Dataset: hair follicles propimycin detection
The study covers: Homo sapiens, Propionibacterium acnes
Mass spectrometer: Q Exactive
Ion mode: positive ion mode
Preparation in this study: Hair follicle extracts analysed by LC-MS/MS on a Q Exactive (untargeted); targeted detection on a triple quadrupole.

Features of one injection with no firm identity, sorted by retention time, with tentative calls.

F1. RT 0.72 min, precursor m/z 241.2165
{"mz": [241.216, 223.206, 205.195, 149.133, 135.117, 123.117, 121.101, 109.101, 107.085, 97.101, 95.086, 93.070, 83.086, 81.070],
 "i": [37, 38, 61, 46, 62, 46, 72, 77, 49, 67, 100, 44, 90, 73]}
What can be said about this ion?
Ion C15H29O2+, likely [M+H]+ of C15H28O2; structure open.
Assigned peaks: 81.070: C6H9+ | 83.086: C6H11+ | 93.070: C7H9+ | 95.086: C7H11+ | 97.101: C7H13+ | 107.085: C8H11+ | 109.101: C8H13+ | 205.195: C15H25+ (loss of 2 H2O) | 223.206: C15H27O+ (loss of H2O) | 241.216: precursor

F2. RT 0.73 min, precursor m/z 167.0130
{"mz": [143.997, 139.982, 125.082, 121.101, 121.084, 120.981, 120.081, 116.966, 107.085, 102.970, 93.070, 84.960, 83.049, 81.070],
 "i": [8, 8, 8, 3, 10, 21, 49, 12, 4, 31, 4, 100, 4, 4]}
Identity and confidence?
Reads as calcium adduct ion (CaC5H7N2O2+). A better scan would help confirm this.

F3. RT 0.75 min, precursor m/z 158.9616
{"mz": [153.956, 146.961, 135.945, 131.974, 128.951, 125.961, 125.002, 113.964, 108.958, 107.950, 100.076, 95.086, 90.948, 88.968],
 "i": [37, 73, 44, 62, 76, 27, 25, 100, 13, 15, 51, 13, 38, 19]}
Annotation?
Reads as inorganic or metal-containing ion.

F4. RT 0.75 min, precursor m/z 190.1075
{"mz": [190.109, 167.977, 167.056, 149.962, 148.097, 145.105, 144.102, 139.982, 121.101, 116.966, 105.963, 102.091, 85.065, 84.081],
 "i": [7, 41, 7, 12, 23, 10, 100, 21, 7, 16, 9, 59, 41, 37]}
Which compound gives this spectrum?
Composition C8H16NO4+; not identified further. A better scan would help confirm this.
Assigned peaks: 84.081: C5H10N+ | 85.065: C5H9O+ | 102.091: C5H12NO+ (loss of C3H4O3) | 144.102: C7H14NO2+ (loss of CH2O2) | 148.097: C6H14NO3+ (loss of C2H2O) | 190.109: precursor

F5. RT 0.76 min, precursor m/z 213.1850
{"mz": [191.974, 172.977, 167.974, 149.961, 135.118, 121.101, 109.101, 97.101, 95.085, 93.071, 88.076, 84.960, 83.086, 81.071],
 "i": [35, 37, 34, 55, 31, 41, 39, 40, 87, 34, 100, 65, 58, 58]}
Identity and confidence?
Ion C13H25O2+, likely [M+H]+ of C13H24O2; structure open.

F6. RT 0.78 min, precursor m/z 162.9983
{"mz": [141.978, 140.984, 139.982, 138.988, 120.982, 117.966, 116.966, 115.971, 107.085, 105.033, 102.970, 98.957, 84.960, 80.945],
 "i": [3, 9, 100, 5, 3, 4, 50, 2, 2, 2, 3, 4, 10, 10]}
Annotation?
Reads as inorganic or metal-containing ion.

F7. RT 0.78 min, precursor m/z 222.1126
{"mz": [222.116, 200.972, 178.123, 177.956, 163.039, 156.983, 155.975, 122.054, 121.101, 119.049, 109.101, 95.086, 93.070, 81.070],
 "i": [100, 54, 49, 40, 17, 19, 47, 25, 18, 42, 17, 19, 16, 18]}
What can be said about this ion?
Neutral losses: CO2 to 178.123, C3H9N to 163.039, C5H7NO3 to 93.070. Fragments with one fitting formula: 109.101 C8H13+, 93.070 C7H9+, 81.070 C6H9+.

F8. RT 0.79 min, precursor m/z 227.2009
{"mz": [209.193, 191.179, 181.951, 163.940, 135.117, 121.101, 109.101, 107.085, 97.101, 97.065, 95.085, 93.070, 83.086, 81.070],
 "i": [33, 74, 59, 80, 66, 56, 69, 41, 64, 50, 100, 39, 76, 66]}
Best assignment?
Neutral losses: 2 H2O to 191.179. Fragments with one fitting formula: 109.101 C8H13+, 97.101 C7H13+, 97.065 C6H9O+, 95.085 C7H11+, 83.086 C6H11+, 81.070 C6H9+.

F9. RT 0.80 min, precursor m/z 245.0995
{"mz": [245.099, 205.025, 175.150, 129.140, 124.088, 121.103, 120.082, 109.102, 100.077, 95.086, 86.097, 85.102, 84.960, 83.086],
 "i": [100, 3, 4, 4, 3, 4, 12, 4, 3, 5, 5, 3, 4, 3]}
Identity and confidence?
Fragments with one fitting formula: 95.086 C7H11+, 83.086 C6H11+.

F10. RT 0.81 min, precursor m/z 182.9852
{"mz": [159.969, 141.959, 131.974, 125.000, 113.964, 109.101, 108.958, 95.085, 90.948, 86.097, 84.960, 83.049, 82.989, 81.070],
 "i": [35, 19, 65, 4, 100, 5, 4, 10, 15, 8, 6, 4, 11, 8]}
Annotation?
Reads as inorganic or metal-containing ion.

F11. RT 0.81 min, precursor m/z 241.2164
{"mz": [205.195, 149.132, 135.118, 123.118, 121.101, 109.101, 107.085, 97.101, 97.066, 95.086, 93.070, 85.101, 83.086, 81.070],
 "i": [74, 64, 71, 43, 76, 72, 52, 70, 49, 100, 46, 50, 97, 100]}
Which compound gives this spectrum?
Ion C15H29O2+, likely [M+H]+ of C15H28O2; structure open.
Assigned peaks: 81.070: C6H9+ | 83.086: C6H11+ | 85.101: C6H13+ | 93.070: C7H9+ | 95.086: C7H11+ | 97.101: C7H13+ | 107.085: C8H11+ | 109.101: C8H13+ | 205.195: C15H25+ (loss of 2 H2O)

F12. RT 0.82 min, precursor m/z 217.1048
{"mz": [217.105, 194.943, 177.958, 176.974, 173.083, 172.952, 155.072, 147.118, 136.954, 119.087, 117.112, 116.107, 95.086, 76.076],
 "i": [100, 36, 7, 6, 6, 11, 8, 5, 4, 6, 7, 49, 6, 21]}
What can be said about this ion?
Fragments with one fitting formula: 76.076 C3H10NO+.

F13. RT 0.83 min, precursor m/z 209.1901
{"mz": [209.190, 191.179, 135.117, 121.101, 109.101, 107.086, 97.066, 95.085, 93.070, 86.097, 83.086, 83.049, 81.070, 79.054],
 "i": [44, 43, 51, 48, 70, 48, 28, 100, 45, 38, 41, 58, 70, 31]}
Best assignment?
Neutral losses: H2O to 191.179. Fragments with one fitting formula: 135.117 C10H15+, 109.101 C8H13+, 107.086 C8H11+, 97.066 C6H9O+, 95.085 C7H11+, 93.070 C7H9+, 83.086 C6H11+, 83.049 C5H7O+, 81.070 C6H9+, 79.054 C6H7+.

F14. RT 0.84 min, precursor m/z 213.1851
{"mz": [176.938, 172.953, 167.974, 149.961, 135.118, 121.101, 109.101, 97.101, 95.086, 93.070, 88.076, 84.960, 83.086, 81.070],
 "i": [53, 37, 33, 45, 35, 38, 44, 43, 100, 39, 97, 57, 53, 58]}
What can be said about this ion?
Ion C13H25O2+, likely [M+H]+ of C13H24O2; structure open.

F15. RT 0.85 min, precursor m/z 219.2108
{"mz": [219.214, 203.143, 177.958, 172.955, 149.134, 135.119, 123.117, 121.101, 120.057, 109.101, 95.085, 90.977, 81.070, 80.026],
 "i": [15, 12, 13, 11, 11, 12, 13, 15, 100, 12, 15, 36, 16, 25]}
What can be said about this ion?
Composition C16H27+; not identified further. This ion alone may not settle the call. Much of the strong signal is not assigned to this ion.
